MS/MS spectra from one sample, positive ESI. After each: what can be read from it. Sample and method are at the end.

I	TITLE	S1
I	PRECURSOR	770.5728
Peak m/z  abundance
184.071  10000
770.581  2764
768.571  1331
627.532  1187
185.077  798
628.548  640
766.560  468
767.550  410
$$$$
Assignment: Best ion formula, uncertain: C43H81NO8P+. This scan alone may not settle the call. Retention 10.2 min.
Fragment ions: 184.071 C5H15NO4P+

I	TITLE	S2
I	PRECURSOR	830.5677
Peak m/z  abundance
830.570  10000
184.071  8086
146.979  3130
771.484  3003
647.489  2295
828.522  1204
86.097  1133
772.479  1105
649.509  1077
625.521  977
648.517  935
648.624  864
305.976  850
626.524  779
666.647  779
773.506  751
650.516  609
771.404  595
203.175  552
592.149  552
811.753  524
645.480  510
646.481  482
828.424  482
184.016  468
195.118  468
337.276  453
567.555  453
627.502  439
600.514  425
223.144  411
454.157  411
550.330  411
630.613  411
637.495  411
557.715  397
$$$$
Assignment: Best ion formula, uncertain: C48H81NO8P+. Retention 10.3 min.

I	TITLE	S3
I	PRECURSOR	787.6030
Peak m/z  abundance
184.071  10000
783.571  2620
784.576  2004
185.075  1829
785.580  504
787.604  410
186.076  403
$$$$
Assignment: Best ion formula, uncertain: C44H85NO8P+. What was isolated is the M+1 isotope of that ion. Retention 10.3 min.

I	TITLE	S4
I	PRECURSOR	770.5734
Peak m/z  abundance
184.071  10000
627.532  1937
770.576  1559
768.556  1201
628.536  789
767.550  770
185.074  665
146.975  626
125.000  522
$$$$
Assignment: Best ion formula, uncertain: C43H81NO8P+. Retention 10.3 min.
Fragment ions: 125.000 C2H6O4P+; 184.071 C5H15NO4P+; 770.576 precursor

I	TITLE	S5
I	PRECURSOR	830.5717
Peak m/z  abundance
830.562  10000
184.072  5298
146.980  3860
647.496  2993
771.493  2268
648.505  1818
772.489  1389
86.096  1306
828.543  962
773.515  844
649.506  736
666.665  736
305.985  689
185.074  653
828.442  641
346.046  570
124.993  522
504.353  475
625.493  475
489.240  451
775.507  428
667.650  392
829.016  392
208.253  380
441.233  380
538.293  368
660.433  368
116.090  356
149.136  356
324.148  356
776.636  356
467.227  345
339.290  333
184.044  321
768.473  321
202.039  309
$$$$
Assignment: Best ion formula, uncertain: C46H82NNaO8P+. Class: Glycerophospholipids. This scan alone may not settle the call. Retention 10.3 min.
Fragment ions: 86.096 C5H12N+; 771.493 C43H73NaO8P+; 772.489 C42H72NNaO8P+; 773.515 C43H75NaO8P+; 830.562 precursor

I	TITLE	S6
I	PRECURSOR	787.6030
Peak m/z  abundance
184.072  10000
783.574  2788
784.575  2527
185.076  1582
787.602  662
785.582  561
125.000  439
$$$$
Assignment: Best ion formula, uncertain: C44H85NO8P+. Class: Glycerophospholipids. What was isolated is the M+1 isotope of that ion. Retention 10.3 min.

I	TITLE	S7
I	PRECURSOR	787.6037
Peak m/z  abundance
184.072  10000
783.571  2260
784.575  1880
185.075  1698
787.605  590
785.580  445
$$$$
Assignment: Best ion formula, uncertain: C44H85NO8P+. Class: Glycerophospholipids. What was isolated is the M+1 isotope of that ion. Retention 10.4 min.

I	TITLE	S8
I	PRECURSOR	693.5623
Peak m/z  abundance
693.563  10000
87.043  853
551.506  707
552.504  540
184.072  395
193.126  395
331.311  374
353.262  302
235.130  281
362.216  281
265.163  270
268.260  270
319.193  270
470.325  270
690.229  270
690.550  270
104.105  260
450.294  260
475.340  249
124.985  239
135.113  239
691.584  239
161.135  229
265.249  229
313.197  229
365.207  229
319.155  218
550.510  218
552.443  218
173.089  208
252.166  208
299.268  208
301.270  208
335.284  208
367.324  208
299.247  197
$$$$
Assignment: Fragments with one fitting formula: 104.105 C5H14NO+, 87.043 C4H7O2+. Possible markers: 104.105 (choline). Retention 10.4 min.

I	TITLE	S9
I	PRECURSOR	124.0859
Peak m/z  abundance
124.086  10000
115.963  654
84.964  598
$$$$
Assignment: Composition C6H10N3+; not identified further. This scan alone may not settle the call. Retention 10.5 min.

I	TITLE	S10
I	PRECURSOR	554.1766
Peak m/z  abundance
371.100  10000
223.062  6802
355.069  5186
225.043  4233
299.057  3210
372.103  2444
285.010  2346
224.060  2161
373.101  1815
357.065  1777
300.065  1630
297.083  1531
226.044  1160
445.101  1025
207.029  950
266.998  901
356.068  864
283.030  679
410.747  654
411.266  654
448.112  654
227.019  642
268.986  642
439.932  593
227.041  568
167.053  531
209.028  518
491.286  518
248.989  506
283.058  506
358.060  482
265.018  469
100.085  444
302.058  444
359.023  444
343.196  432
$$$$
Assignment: Reads as siloxane background ion. Retention 10.5 min.

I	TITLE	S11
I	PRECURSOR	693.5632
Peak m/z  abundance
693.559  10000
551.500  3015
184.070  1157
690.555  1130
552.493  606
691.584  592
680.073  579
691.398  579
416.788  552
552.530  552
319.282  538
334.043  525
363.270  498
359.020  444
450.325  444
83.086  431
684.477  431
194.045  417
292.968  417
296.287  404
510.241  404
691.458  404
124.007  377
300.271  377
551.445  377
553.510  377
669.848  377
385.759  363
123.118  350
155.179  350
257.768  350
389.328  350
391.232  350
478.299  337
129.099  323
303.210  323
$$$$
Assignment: Fragments with one fitting formula: 155.179 C11H23+, 123.118 C9H15+, 83.086 C6H11+. Retention 10.5 min.

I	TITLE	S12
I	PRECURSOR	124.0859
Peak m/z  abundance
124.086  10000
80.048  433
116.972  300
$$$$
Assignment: Ion C6H10N3+, likely [M+H]+ of C6H9N3; structure open. This scan alone may not settle the call. Retention 10.5 min.
Fragment ions: 80.048 C5H6N+; 124.086 precursor
Structure candidates for C6H9N3 [M+H]+, most likely first: benzene-1,3,5-triamine, Nc1cc(N)cc(N)c1, p=0.22; benzene-1,2,4-triamine, Nc1ccc(N)c(N)c1, p=0.05; none of these, p=0.73

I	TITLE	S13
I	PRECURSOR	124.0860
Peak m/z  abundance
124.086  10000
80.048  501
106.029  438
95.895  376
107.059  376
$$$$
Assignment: Ion C6H10N3+, likely [M+H]+ of C6H9N3; structure open. Retention 10.5 min.
Fragment ions: 80.048 C5H6N+; 107.059 C6H7N2+; 124.086 precursor
Structure candidates for C6H9N3 [M+H]+, most likely first: benzene-1,2,4-triamine, Nc1ccc(N)c(N)c1, p=0.37; benzene-1,2,3-triamine, Nc1cccc(N)c1N, p=0.07; none of these, p=0.56

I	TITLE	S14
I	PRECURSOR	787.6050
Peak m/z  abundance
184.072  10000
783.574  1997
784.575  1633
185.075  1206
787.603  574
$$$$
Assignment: Best ion formula, uncertain: C44H85NO8P+. Class: Glycerophospholipids. What was isolated is the M+1 isotope of that ion. Retention 10.6 min.

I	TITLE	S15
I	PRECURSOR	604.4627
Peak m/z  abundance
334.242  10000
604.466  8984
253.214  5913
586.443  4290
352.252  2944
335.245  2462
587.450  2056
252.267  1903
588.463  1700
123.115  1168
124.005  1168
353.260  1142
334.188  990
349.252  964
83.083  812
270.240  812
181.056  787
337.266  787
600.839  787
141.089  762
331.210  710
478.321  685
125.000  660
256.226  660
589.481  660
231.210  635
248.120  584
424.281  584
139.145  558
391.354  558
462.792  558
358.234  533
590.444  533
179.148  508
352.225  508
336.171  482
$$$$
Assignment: Likely CCCCCCCCC=CCCCCC(O)C(=O)NC(CS(=O)(=O)O)C(O)CCCCCCCCCCCCCC or a close isomer (C33H65NO6S, [M+H]+). Class: Fatty Acyls. Retention 10.6 min.
Fragment ions: 124.005 C2H6NO3S+; 231.210 C17H27+; 252.267 C17H34N+; 253.214 C16H29O2+; 256.226 C15H30NO2+; 270.240 C16H32NO2+; 334.242 C17H36NO3S+; 352.252 C17H38NO4S+; 391.354 C26H47O2+; 478.321 C24H48NO6S+; 586.443 C33H64NO5S+; 590.444 C32H64NO6S+; 604.466 precursor
Structure candidates for C33H65NO6S [M+H]+, most likely first: CCCCCCCCC=CCCCCC(O)C(=O)NC(CS(=O)(=O)O)C(O)CCCCCCCCCCCCCC, p=0.20; CCCCCCC=CCCC(O)C(=O)NC(CS(=O)(=O)O)C(O)CCCCCCCCCCCCCCCCCC, p=0.12; CCCCCCCCCCCC=CCCCCCCC(O)C(=O)NC(CS(=O)(=O)O)C(O)CCCCCCCCC, p=0.05; none of these, p=0.63

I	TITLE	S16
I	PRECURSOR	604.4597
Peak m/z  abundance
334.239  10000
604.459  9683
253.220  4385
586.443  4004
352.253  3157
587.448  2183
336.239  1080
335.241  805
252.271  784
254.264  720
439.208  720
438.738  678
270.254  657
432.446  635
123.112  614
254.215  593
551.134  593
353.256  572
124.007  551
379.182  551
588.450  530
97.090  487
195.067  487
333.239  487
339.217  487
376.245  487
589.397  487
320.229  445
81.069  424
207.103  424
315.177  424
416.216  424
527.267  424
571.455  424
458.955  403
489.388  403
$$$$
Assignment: Best ion formula, uncertain: C33H66NO6S+. Retention 10.6 min.
Fragment ions: 81.069 C6H9+; 124.007 C2H6NO3S+; 195.067 C7H15O4S+; 252.271 C17H34N+; 334.239 C17H36NO3S+; 336.239 C16H34NO6+; 339.217 C16H35O5S+; 352.253 C17H38NO4S+; 604.459 precursor

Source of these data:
Acquired on: maXis
Run type: blank
Project: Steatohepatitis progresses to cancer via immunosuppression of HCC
Keywords: HCC, NAFLD, NASH
Accession: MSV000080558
